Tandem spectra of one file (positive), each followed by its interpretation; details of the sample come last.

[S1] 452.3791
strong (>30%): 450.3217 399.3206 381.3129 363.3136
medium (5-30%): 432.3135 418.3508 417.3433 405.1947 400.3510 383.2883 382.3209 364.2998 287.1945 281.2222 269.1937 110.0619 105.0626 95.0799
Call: Ion formula probably C27H50NO4+. Elutes at 19.4 min.

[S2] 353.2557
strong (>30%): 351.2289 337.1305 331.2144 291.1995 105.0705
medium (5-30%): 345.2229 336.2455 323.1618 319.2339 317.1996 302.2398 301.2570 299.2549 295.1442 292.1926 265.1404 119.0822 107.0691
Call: Fragments with one fitting formula: 105.0705 C8H9+. Elutes at 19.3 min.

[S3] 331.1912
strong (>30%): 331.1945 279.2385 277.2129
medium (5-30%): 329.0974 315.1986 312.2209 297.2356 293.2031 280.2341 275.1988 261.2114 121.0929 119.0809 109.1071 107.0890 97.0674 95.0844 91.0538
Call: Fragments with one fitting formula: 119.0809 C4H11N2O2+, 91.0538 C7H7+. Elutes at 19.3 min.

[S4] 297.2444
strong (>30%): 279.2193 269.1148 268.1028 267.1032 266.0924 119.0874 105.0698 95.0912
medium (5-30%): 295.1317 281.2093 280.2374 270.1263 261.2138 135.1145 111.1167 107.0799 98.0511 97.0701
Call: Ion formula probably C18H33O3+. Elutes at 19.2 min.

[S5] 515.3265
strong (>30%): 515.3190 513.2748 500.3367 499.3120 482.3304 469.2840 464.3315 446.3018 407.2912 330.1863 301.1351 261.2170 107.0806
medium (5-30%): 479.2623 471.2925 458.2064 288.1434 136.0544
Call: Fragments with one fitting formula: 107.0806 C3H11N2O2+. Elutes at 19.3 min.

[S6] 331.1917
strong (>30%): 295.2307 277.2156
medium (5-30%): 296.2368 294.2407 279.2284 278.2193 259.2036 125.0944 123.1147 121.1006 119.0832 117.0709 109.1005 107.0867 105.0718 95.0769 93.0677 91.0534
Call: Fragments with one fitting formula: 117.0709 C9H9+, 107.0867 C8H11+. Elutes at 19.6 min.

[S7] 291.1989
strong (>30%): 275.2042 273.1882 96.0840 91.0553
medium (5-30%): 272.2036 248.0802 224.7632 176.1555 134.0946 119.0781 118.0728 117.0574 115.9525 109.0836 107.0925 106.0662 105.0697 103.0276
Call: Fragments with one fitting formula: 91.0553 C7H7+. Often a marker: 91.0553 (benzyl or tropylium); isomers are possible. Elutes at 19.6 min.

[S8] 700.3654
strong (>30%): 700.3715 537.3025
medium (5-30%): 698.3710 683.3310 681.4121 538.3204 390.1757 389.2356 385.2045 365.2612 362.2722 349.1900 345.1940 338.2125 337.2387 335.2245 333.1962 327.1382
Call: Precursor loses NH3 to 683.3310. Elutes at 19.4 min.

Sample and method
Mass spectrometer: micrOTOF-Q II
Preparation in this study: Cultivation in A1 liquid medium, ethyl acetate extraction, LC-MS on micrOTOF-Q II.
This injection: material: culture extract; run type: medium control; extract: ethyl acetate; medium: A1 liquid medium
Dataset: Dataset Creation from GNPS Molcular Networking - LOTE03
Keywords: Marine, Bacteria
